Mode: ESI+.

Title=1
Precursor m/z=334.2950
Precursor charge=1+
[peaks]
69.0700:18.7 "C5H9+" / 81.0700:12.7 "C6H9+" / 83.0855:12.4 "C6H11+" / 95.0855:18.5 "C7H11+" / 97.1011:22.4 "C7H13+" / 109.1011:19.3 "C8H13+" / 111.1169:12.6 "C8H15+" / 113.0961:8.2 "C7H13O+" / 119.0857:14.2 "C9H11+" / 121.1012:15.9 "C9H13+" /
123.1168:20.1 "C9H15+" / 129.0912:9.3 "C7H13O2+" / 133.1013:11.0 "C10H13+" / 135.1167:16.7 "C10H15+ (C8H25NO4 lost)" / 137.0959:20.4 "C9H13O+ (C9H27NO3 lost)" / 137.1327:10.1 "C10H17+ (C8H23NO4 lost)" / 139.1118:11.6 "C9H15O+ (C9H25NO3 lost)" / 147.1167:18.2 "C11H15+ (C7H25NO4 lost)" / 151.1117:7.4 "C10H15O+ (C8H25NO3 lost)" / 151.1481:13.9 "C11H19+ (C7H21NO4 lost)" /
153.1272:9.3 "C10H17O+ (C8H23NO3 lost)" / 157.1225:8.6 "C9H17O2+ (C9H23NO2 lost)" / 161.1324:19.6 "C12H17+ (C6H23NO4 lost)" / 169.1226:9.9 "C10H17O2+ (C8H23NO2 lost)" / 175.1479:9.1 "C13H19+ (C5H21NO4 lost)" / 179.1427:9.5 "C12H19O+ (C6H21NO3 lost)" / 193.1949:11.2 / 201.1485:8.6 / 217.1949:100.0 "C16H25+ (C2H15NO4 lost)" / 218.1853:22.4 /
235.2056:94.7 "C16H27O+ (C2H13NO3 lost)" / 253.2162:13.1 "C16H29O2+ (C2H11NO2 lost)" / 267.2321:51.7 "C17H31O2+ (CH9NO2 lost)" / 271.2263:20.9 "C16H31O3+ (C2H9NO lost)" / 299.2582:86.6 "C18H35O3+ (H2O + NH3 lost)" / 304.1665:9.1
END
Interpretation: Tentatively methyl 10-hydroxy-9-methoxyhexadecanoate, CCCCCCC(O)C(CCCCCCCC(=O)OC)OC or a related isomer (C18H36O4, [M+NH4]+). Estimated probability 0.51. tR 22.6 min.
Candidates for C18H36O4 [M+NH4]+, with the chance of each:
methyl 10-hydroxy-9-methoxyhexadecanoate, CCCCCCC(O)C(CCCCCCCC(=O)OC)OC 0.27
none of these 0.73

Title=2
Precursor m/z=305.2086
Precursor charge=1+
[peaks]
55.9008:3.3 / 72.0797:4.0 / 119.0857:4.1 "C9H11+ (C8H19NaO3 lost)" / 121.1017:4.2 "C9H13+ (C8H17NaO3 lost)" / 123.0806:5.5 "C8H11O+ (C9H19NaO2 lost)" / 131.0858:3.3 "C10H11+ (C7H19NaO3 lost)" / 135.1167:4.5 "C10H15+ (C7H15NaO3 lost)" / 145.1016:3.7 "C11H13+ (C6H17NaO3 lost)" / 157.1019:3.6 "C12H13+ (C5H17NaO3 lost)" / 161.0957:4.4 "C11H13O+ (C6H17NaO2 lost)" /
163.1120:4.6 "C11H15O+ (C6H15NaO2 lost)" / 217.8107:14.1 / 273.1849:15.9 / 305.2089:100.0 "C17H30NaO3+ precursor"
END
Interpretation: Ion formula C17H30NaO3+; adduct and structure open. Another ion of the same compound would help confirm this. Estimated probability 0.92. tR 22.9 min.

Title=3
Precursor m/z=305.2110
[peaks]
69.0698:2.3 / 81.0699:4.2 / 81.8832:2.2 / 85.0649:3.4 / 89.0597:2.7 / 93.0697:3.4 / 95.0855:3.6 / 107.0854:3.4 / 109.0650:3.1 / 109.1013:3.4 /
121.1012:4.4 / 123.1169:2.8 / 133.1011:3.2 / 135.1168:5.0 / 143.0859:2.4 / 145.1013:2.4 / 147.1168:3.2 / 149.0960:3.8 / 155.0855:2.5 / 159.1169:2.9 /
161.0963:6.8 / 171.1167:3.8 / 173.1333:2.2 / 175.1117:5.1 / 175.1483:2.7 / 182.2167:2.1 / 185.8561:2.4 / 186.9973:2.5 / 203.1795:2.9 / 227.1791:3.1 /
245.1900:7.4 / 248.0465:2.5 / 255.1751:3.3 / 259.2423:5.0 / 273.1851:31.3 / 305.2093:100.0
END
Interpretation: Neutral losses: CH4O to 273.1851, C2H4O2 to 245.1900. Formula candidates: C19H29O3+ (score 0.89, explains 95%). Assuming C19H29O3+: peaks explained: 273.1851 C18H25O2+, 255.1751 C18H23O+, 245.1900 C17H25O+, 227.1791 C17H23+, 203.1795 C15H23+, 175.1483 C13H19+, 175.1117 C12H15O+, 173.1333 C13H17+, 171.1167 C13H15+, 161.0963 C11H13O+, 159.1169 C12H15+, 155.0855 C12H11+, 149.0960 C10H13O+, 147.1168 C11H15+, 145.1013 C11H13+, 143.0859 C11H11+, 135.1168 C10H15+, 133.1011 C10H13+, 123.1169 C9H15+, 121.1012 C9H13+, 109.1013 C8H13+, 109.0650 C7H9O+, 107.0854 C8H11+, 95.0855 C7H11+, 93.0697 C7H9+, 85.0649 C5H9O+, 81.0699 C6H9+, 69.0698 C5H9+. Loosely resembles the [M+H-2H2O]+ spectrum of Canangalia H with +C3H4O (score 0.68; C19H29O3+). tR 22.5 min.

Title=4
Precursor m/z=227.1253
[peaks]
50.0538:3.1 / 52.0431:3.2 / 57.0702:3.8 "C4H9+ (C6H11NaO4 lost)" / 59.0493:3.3 "C3H7O+ (C7H13NaO3 lost)" / 67.0523:3.7 / 69.0699:6.5 "C5H9+ (C5H11NaO4 lost)" / 69.0929:3.8 / 81.0698:6.4 "C6H9+ (C4H11NaO4 lost)" / 83.0855:11.1 "C6H11+ (C4H9NaO4 lost)" / 93.0701:4.7 "C7H9+ (C3H11NaO4 lost)" /
95.0855:6.3 "C7H11+ (C3H9NaO4 lost)" / 97.1014:7.8 "C7H13+ (C3H7NaO4 lost)" / 99.0801:4.2 "C6H11O+ (C4H9NaO3 lost)" / 107.0855:5.0 "C8H11+ (C2H9NaO4 lost)" / 111.1171:4.6 "C8H15+ (C2H5NaO4 lost)" / 121.1013:8.2 "C9H13+ (CH7NaO4 lost)" / 125.0963:5.2 "C8H13O+ (C2H7NaO3 lost)" / 132.1459:3.9 / 139.1117:4.6 "C9H15O+ (CH5NaO3 lost)" / 149.1322:6.8 /
157.1470:3.9 / 177.1638:10.5 / 195.1745:10.3 / 197.1377:4.1 / 227.1255:100.0 "C10H20NaO4+ precursor"
END
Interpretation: Likely formula C10H20O4 ([M+Na]+, ion C10H20NaO4+). Estimated probability 0.83. tR 22.9 min.

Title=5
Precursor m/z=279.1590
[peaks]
57.0701:5.5 "C4H9+" / 67.0544:7.2 "C5H7+" / 69.0700:6.2 "C5H9+" / 81.0699:9.8 "C6H9+ (C10H14O4 lost)" / 93.0700:7.3 "C7H9+ (C9H14O4 lost)" / 95.0855:14.2 "C7H11+ (C9H12O4 lost)" / 107.0856:8.4 "C8H11+ (C8H12O4 lost)" / 109.1011:8.5 "C8H13+ (C8H10O4 lost)" / 111.0441:11.0 "C6H7O2+ (C10H16O2 lost)" / 113.0962:3.8 /
121.1012:11.2 "C9H13+ (C7H10O4 lost)" / 123.1167:8.2 "C9H15+ (C7H8O4 lost)" / 131.0857:5.6 "C10H11+ (C6H12O4 lost)" / 133.1014:4.8 "C10H13+ (C6H10O4 lost)" / 135.1168:4.9 "C10H15+ (C6H8O4 lost)" / 137.1323:4.1 "C10H17+ (C6H6O4 lost)" / 139.0762:3.9 / 145.1013:5.7 "C11H13+ (C5H10O4 lost)" / 147.1170:3.3 / 149.0235:100.0 "C8H5O3+ (C8H18O lost)" /
149.1324:4.9 "C11H17+ (C5H6O4 lost)" / 153.1278:4.4 "C10H17O+ (C6H6O3 lost)" / 191.1796:3.9 / 200.2107:4.2 / 217.2537:10.5 / 223.2057:4.9 / 247.1685:5.0 / 247.2057:5.4 / 251.2008:4.7 / 261.1849:3.5 /
261.8799:3.6 / 279.1564:11.8 "C16H23O4+ precursor"
END
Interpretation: Likely formula C16H22O4 ([M+H]+, ion C16H23O4+). Estimated probability 1.00. tR 22.9 min.
Candidates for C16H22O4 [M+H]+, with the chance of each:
Dibutyl phthalate, CCCCOC(=O)c1ccccc1C(=O)OCCCC 0.29
Diisobutyl phthalate, CC(C)COC(=O)c1ccccc1C(=O)OCC(C)C 0.08
Octyl hydrogen phthalate, CCCCCCCCOC(=O)c1ccccc1C(=O)O 0.05
MEHP, CCCCC(CC)COC(=O)c1ccccc1C(=O)O 0.05
2-octan-2-yloxycarbonylbenzoic acid, CCCCCCC(C)OC(=O)c1ccccc1C(=O)O 0.03
none of these 0.50

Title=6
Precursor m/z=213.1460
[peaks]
53.9643:2.7 / 56.0696:2.3 / 57.0701:2.3 "C4H9+ (C6H13NaO3 lost)" / 67.0543:3.4 "C5H7+ (C5H15NaO3 lost)" / 69.0699:7.2 "C5H9+ (C5H13NaO3 lost)" / 81.0699:5.0 "C6H9+ (C4H13NaO3 lost)" / 83.0855:10.0 "C6H11+ (C4H11NaO3 lost)" / 93.0696:3.6 "C7H9+ (C3H13NaO3 lost)" / 95.0855:3.6 "C7H11+ (C3H11NaO3 lost)" / 97.0646:5.3 "C6H9O+ (C4H13NaO2 lost)" /
97.1012:8.1 "C7H13+ (C3H9NaO3 lost)" / 106.0592:2.7 / 107.0855:4.8 "C8H11+ (C2H11NaO3 lost)" / 109.1014:3.3 "C8H13+ (C2H9NaO3 lost)" / 111.1164:2.8 "C8H15+ (C2H7NaO3 lost)" / 121.1014:4.3 "C9H13+ (CH9NaO3 lost)" / 123.1170:3.4 "C9H15+ (CH7NaO3 lost)" / 125.0962:4.0 "C8H13O+ (C2H9NaO2 lost)" / 129.9852:3.1 / 135.1167:4.0 "C10H15+ (H7NaO3 lost)" /
153.0912:3.6 / 163.1484:21.7 / 171.1165:4.5 / 171.8287:3.3 / 181.1584:15.5 / 213.1461:100.0 "C10H22NaO3+ precursor"
END
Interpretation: Ion formula probably C10H22NaO3+. Estimated probability 0.69. tR 22.7 min.

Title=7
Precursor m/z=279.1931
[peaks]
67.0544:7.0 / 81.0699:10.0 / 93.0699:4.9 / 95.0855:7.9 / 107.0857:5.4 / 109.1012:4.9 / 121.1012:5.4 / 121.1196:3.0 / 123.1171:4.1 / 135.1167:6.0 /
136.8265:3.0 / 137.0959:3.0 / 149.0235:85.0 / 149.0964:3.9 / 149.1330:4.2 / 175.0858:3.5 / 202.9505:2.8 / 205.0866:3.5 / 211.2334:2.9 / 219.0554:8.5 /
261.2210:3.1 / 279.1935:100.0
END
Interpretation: Ion formula C15H28NaO3+; adduct and structure open. Another ion of the same compound would help confirm this. tR 22.8 min.

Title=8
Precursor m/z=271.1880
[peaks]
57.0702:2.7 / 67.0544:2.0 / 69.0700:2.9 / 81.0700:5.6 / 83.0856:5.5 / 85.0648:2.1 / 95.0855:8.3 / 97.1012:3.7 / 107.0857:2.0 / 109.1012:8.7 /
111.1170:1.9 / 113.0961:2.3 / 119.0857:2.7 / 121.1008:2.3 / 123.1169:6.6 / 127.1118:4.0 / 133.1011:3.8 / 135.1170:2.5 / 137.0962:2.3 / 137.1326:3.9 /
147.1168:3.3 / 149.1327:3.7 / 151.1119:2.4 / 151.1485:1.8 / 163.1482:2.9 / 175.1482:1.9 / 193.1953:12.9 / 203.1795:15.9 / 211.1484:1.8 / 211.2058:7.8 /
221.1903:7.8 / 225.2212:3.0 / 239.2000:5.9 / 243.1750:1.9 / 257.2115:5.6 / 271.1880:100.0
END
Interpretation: Fragments with one fitting formula: 69.0700 C5H9+, 67.0544 C5H7+, 57.0702 C4H9+. tR 22.6 min.

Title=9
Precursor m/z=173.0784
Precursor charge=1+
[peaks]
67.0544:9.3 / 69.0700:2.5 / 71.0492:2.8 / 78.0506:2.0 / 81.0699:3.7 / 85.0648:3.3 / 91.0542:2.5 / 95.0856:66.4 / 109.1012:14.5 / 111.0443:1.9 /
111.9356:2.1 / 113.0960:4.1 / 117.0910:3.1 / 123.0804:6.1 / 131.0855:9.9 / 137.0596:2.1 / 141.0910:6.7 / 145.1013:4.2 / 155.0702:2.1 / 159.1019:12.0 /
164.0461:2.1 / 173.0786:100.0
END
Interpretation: Ion formula probably C6H14NaO4+. This spectrum alone may not be enough to confirm it. tR 22.7 min.

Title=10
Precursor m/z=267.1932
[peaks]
55.0545:15.0 "C4H7+" / 57.0701:13.2 "C4H9+" / 67.0544:21.2 "C5H7+" / 69.0700:39.6 "C5H9+ (C9H19NaO3 lost)" / 79.0545:13.9 "C6H7+ (C8H21NaO3 lost)" / 81.0700:60.0 "C6H9+ (C8H19NaO3 lost)" / 83.0855:45.5 "C6H11+ (C8H17NaO3 lost)" / 93.0700:17.2 "C7H9+ (C7H19NaO3 lost)" / 95.0856:70.8 "C7H11+ (C7H17NaO3 lost)" / 97.1012:38.5 "C7H13+ (C7H15NaO3 lost)" /
105.0699:15.6 "C8H9+ (C6H19NaO3 lost)" / 107.0856:18.0 "C8H11+ (C6H17NaO3 lost)" / 109.0650:11.5 "C7H9O+ (C7H19NaO2 lost)" / 109.1013:58.9 "C8H13+ (C6H15NaO3 lost)" / 111.1170:19.6 "C8H15+ (C6H13NaO3 lost)" / 119.0857:26.6 "C9H11+ (C5H17NaO3 lost)" / 121.1016:26.6 "C9H13+ (C5H15NaO3 lost)" / 123.0806:14.1 "C8H11O+ (C6H17NaO2 lost)" / 123.1169:42.0 "C9H15+ (C5H13NaO3 lost)" / 125.0963:11.7 "C8H13O+ (C6H15NaO2 lost)" /
133.1013:46.5 "C10H13+ (C4H15NaO3 lost)" / 135.1166:27.4 "C10H15+ (C4H13NaO3 lost)" / 137.1325:28.0 "C10H17+ (C4H11NaO3 lost)" / 147.1172:25.7 "C11H15+ (C3H13NaO3 lost)" / 151.1120:11.2 / 151.1483:21.3 "C11H19+ (C3H9NaO3 lost)" / 153.1274:11.7 "C10H17O+ (C4H11NaO2 lost)" / 161.1327:23.7 "C12H17+ (C2H11NaO3 lost)" / 175.1483:15.9 "C13H19+ (CH9NaO3 lost)" / 189.1637:15.2 "C14H21+ (H7NaO3 lost)" /
217.1954:100.0 / 235.1695:40.8 / 235.2059:74.7 / 239.2004:14.0 / 249.1852:11.9 / 267.1925:37.6 "C14H28NaO3+ precursor"
END
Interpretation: Likely formula C14H28O3 ([M+Na]+, ion C14H28NaO3+). Another ion of the same compound would help confirm this. Estimated probability 0.91. tR 22.5 min.

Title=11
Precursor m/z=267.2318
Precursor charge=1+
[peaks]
55.0546:9.4 "C4H7+" / 57.0702:12.9 "C4H9+" / 67.0544:13.0 "C5H7+" / 69.0699:25.2 "C5H9+ (C12H22O2 lost)" / 81.0698:41.7 "C6H9+ (C11H22O2 lost)" / 83.0855:31.9 "C6H11+ (C11H20O2 lost)" / 93.0701:16.9 "C7H9+ (C10H22O2 lost)" / 95.0855:46.9 "C7H11+ (C10H20O2 lost)" / 97.0649:9.5 "C6H9O+ (C11H22O lost)" / 97.1013:23.3 "C7H13+ (C10H18O2 lost)" /
105.0699:15.4 "C8H9+ (C9H22O2 lost)" / 107.0855:14.4 "C8H11+ (C9H20O2 lost)" / 109.1012:36.2 "C8H13+ (C9H18O2 lost)" / 119.0856:25.6 "C9H11+ (C8H20O2 lost)" / 121.1014:25.2 "C9H13+ (C8H18O2 lost)" / 123.0804:12.5 "C8H11O+ (C9H20O lost)" / 123.1169:20.0 "C9H15+ (C8H16O2 lost)" / 125.0964:9.5 "C8H13O+ (C9H18O lost)" / 133.1011:43.0 "C10H13+ (C7H18O2 lost)" / 135.1171:24.2 "C10H15+ (C7H16O2 lost)" /
137.0962:18.1 "C9H13O+ (C8H18O lost)" / 137.1327:9.8 "C10H17+ (C7H14O2 lost)" / 147.1169:28.5 / 149.1325:12.6 "C11H17+ (C6H14O2 lost)" / 151.1116:12.1 "C10H15O+ (C7H16O lost)" / 151.1484:19.2 "C11H19+ (C6H12O2 lost)" / 161.1325:30.2 / 165.1279:12.4 "C11H17O+ (C6H14O lost)" / 175.1484:15.5 / 189.1640:16.8 "C14H21+ (C3H10O2 lost)" /
191.1793:10.1 "C14H23+ (C3H8O2 lost)" / 193.1953:15.4 "C14H25+ (C3H6O2 lost)" / 217.1951:100.0 "C16H25+ (CH6O2 lost)" / 235.1693:15.4 / 235.2055:67.2 "C16H27O+ (CH4O lost)" / 267.2318:16.4 "C17H31O2+ precursor"
END
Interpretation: A weak lead: FA 16:1;O methyl ester, C17H32O3, [M+H-H2O]+. Estimated probability 0.55. tR 22.7 min.

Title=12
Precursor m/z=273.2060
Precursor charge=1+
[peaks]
55.0546:2.3 / 67.0544:2.5 / 69.0700:2.2 / 81.0699:11.3 "C6H9+ (C9H20O4 lost)" / 83.0856:7.2 "C6H11+ (C9H18O4 lost)" / 93.0698:5.2 "C7H9+ (C8H20O4 lost)" / 95.0856:9.9 "C7H11+ (C8H18O4 lost)" / 97.0649:4.8 "C6H9O+ (C9H20O3 lost)" / 97.1012:7.6 "C7H13+ (C8H16O4 lost)" / 107.0856:11.8 "C8H11+ (C7H18O4 lost)" /
109.1012:4.7 "C8H13+ (C7H16O4 lost)" / 111.0805:5.0 "C7H11O+ (C8H18O3 lost)" / 121.1012:10.1 "C9H13+ (C6H16O4 lost)" / 123.1168:2.2 / 125.0962:3.3 / 131.0855:4.4 "C10H11+ (C5H18O4 lost)" / 135.1170:3.7 / 139.1479:2.2 / 147.1172:2.4 / 149.1326:3.8 /
163.1482:55.7 "C12H19+ (C3H10O4 lost)" / 173.1326:22.0 "C13H17+ (C2H12O4 lost)" / 181.1587:37.7 "C12H21O+ (C3H8O3 lost)" / 191.1429:7.3 "C13H19O+ (C2H10O3 lost)" / 209.1535:7.7 "C13H21O2+ (C2H8O2 lost)" / 213.1848:10.7 "C13H25O2+ (C2H4O2 lost)" / 217.9593:4.1 / 223.1699:2.4 / 227.1641:4.4 "C13H23O3+ (C2H6O lost)" / 259.1905:100.0 "C14H27O4+ (CH2 lost)"
END
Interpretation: Likely formula C15H28O4 ([M+H]+, ion C15H29O4+). Estimated probability 0.99. tR 22.8 min.
Candidates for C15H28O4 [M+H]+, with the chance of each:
Dimethyl brassylate, COC(=O)CCCCCCCCCCCC(=O)OC 0.15
none of these 0.85

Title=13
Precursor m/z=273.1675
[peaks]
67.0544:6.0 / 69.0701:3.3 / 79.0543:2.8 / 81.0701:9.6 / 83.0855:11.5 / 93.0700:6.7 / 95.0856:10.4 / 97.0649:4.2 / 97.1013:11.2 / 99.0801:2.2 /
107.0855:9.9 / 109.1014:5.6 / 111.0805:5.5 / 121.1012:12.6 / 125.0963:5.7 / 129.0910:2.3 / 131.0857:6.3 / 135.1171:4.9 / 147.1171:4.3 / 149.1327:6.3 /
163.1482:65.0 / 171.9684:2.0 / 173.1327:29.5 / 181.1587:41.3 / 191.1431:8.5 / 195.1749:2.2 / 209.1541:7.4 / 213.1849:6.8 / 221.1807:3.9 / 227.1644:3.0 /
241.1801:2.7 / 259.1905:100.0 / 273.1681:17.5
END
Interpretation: Fragments with one fitting formula: 173.1327 C13H17+, 163.1482 C12H19+, 149.1327 C11H17+, 131.0857 C10H11+, 121.1012 C9H13+, 109.1014 C8H13+, 107.0855 C8H11+, 97.1013 C7H13+, 95.0856 C7H11+, 93.0700 C7H9+, 83.0855 C6H11+, 81.0701 C6H9+, 67.0544 C5H7+. tR 22.7 min.

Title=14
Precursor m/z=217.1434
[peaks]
55.0546:9.0 "C4H7+ (C7H14O4 lost)" / 67.0543:3.5 / 69.0335:3.0 / 69.0699:9.3 "C5H9+ (C6H12O4 lost)" / 81.0697:4.8 "C6H9+ (C5H12O4 lost)" / 83.0856:12.5 "C6H11+ (C5H10O4 lost)" / 89.0595:5.2 "C4H9O2+ (C7H12O2 lost)" / 91.0545:2.4 / 93.0699:9.4 "C7H9+ (C4H12O4 lost)" / 95.0855:3.1 /
97.1012:53.9 "C7H13+ (C4H8O4 lost)" / 105.0699:3.6 / 107.0855:25.6 "C8H11+ (C3H10O4 lost)" / 111.0440:8.4 "C6H7O2+ (C5H14O2 lost)" / 111.1168:9.5 "C8H15+ (C3H6O4 lost)" / 117.0697:2.9 / 119.0856:4.3 "C9H11+ (C2H10O4 lost)" / 121.1012:7.1 "C9H13+ (C2H8O4 lost)" / 125.0597:2.4 / 125.0962:97.9 "C8H13O+ (C3H8O3 lost)" /
126.9121:2.4 / 129.0544:4.6 "C6H9O3+ (C5H12O lost)" / 133.1011:7.2 "C10H13+ (CH8O4 lost)" / 135.0804:18.1 "C9H11O+ (C2H10O3 lost)" / 135.1167:3.9 / 139.1119:7.8 "C9H15O+ (C2H6O3 lost)" / 147.1167:6.8 / 153.0910:19.1 "C9H13O2+ (C2H8O2 lost)" / 155.0704:18.6 "C8H11O3+ (C3H10O lost)" / 157.1223:13.0 "C9H17O2+ (C2H4O2 lost)" /
161.1324:4.6 / 167.1074:3.1 / 171.1017:7.4 "C9H15O3+ (C2H6O lost)" / 173.0809:19.6 "C8H13O4+ (C3H8 lost)" / 203.1278:100.0 "C10H19O4+ (CH2 lost)" / 217.1434:5.4 "C11H21O4+ precursor"
END
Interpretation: Tentatively Dimethyl azelate, COC(=O)CCCCCCCC(=O)OC or a related isomer (C11H20O4, [M+H]+). Estimated probability 0.52. tR 22.8 min.
Candidates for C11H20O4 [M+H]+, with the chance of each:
Dimethyl azelate, COC(=O)CCCCCCCC(=O)OC 0.40
10-Methoxy-10-oxodecanoic acid, COC(=O)CCCCCCCCC(=O)O 0.04
none of these 0.56

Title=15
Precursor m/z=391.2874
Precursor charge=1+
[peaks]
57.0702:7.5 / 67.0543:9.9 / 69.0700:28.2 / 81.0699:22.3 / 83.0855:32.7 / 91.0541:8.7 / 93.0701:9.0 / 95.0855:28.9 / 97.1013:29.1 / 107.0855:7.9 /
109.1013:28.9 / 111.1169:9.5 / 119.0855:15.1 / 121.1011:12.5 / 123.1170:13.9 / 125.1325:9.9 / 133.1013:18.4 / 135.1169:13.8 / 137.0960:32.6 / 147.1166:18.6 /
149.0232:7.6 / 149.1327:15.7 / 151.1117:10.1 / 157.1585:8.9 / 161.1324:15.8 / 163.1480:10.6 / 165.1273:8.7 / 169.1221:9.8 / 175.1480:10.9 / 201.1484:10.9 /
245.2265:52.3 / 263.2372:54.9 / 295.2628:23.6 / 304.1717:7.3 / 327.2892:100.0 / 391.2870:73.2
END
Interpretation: Fragments with one fitting formula: 169.1221 C10H17O2+, 165.1273 C11H17O+, 163.1480 C12H19+, 161.1324 C12H17+, 157.1585 C10H21O+, 151.1117 C10H15O+, 149.1327 C11H17+, 147.1166 C11H15+, 137.0960 C9H13O+, 135.1169 C10H15+, 133.1013 C10H13+, 125.1325 C9H17+, 123.1170 C9H15+, 121.1011 C9H13+, 119.0855 C9H11+, 111.1169 C8H15+, 109.1013 C8H13+, 107.0855 C8H11+, 97.1013 C7H13+, 95.0855 C7H11+, 93.0701 C7H9+, 91.0541 C7H7+, 83.0855 C6H11+, 81.0699 C6H9+, 69.0700 C5H9+, 67.0543 C5H7+, 57.0702 C4H9+. Formula candidates: C21H43O4S+ (score 0.36, explains 100%). tR 22.7 min.

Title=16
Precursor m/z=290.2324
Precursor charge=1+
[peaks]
69.9309:2.3 / 81.0701:3.1 / 83.0857:4.0 / 89.1045:2.1 / 95.0857:3.0 / 97.0649:2.7 / 97.1014:3.7 / 107.0856:6.8 "C8H11+ (C7H21NO4 lost)" / 121.1011:3.2 / 131.0859:3.5 /
132.8680:2.5 / 143.0708:2.6 / 149.9416:2.5 / 159.0291:2.2 / 161.0807:3.7 / 163.1480:24.9 "C12H19+ (C3H13NO4 lost)" / 169.7919:3.0 / 173.1246:2.5 / 173.1326:14.8 "C13H17+ (C2H15NO4 lost)" / 177.9988:2.3 /
181.1588:20.4 "C12H21O+ (C3H11NO3 lost)" / 191.1429:3.5 / 209.1538:3.7 / 213.1850:7.4 "C13H25O2+ (C2H7NO2 lost)" / 217.1783:4.6 / 217.1903:4.8 / 227.1648:3.9 / 228.8723:2.5 / 237.8449:2.7 / 259.1906:100.0 "C14H27O4+ (CH5N lost)" /
265.7727:2.6 / 273.2060:7.0 "C15H29O4+ (NH3 lost)" / 287.2170:2.5 / 287.2682:2.3
END
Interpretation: Tentatively Dimethyl brassylate, COC(=O)CCCCCCCCCCCC(=O)OC or a related isomer (C15H28O4, [M+NH4]+). Class: Fatty Acyls. Estimated probability 0.50. tR 22.8 min.
Candidates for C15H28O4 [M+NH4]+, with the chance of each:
Dimethyl brassylate, COC(=O)CCCCCCCCCCCC(=O)OC 0.27
none of these 0.73

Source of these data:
Listed for the study as a whole: Synechococcus, environmental samples
Instrument: Q Exactive HF
Preparation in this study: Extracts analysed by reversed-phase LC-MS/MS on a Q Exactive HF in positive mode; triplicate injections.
Method: positive mode LC-MS/MS, Q Exactive HF
Study: DOM Interlab-LCMS 2021 - Lab24
Keywords: InterLab Study, DOM
Repository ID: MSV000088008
